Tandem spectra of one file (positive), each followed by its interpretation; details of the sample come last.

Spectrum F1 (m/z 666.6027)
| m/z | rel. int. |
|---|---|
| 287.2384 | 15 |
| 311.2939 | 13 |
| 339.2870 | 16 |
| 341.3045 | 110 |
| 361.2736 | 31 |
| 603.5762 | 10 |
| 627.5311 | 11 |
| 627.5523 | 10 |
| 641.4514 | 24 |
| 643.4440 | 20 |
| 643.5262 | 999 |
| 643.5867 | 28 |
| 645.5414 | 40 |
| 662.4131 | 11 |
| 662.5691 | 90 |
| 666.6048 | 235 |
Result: Ion formula probably C41H80NO5+. Some main peaks are unassigned, so the spectrum may be mixed. Observed at 488 s.

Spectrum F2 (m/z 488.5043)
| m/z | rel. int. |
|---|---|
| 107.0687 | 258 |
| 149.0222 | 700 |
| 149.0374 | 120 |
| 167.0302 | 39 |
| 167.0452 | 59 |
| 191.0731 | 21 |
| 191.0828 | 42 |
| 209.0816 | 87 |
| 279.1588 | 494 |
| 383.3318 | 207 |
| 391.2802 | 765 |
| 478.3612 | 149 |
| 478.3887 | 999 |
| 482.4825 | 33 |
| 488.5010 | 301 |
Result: Ion formula C30H66NO3+; adduct and structure open. This scan alone may not settle the call. Some main peaks are unassigned, so the spectrum may be mixed. Observed at 490 s.

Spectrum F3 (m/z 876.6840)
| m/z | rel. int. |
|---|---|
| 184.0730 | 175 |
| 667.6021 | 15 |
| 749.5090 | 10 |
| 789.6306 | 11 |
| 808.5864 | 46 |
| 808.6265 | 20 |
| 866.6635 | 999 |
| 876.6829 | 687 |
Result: Ion formula probably C52H95NO7P+. This scan alone may not settle the call. Some main peaks are unassigned, so the spectrum may be mixed. Observed at 492 s.

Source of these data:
Organism or sample type: Mus musculus
Study design: Mouse dams were fed control, Mediterranean or Western high-fat diets, with or without bisphenol A, before and during pregnancy and lactation. Offspring were weaned onto control diet and their plasma was profiled by untargeted LC-MS at 10 months. The study asks whether prenatal diet affects metabolic programming.
Treatment: maternal Mediterranean high-fat diet, no BPA
Time: 10 months
Material: plasma
Project: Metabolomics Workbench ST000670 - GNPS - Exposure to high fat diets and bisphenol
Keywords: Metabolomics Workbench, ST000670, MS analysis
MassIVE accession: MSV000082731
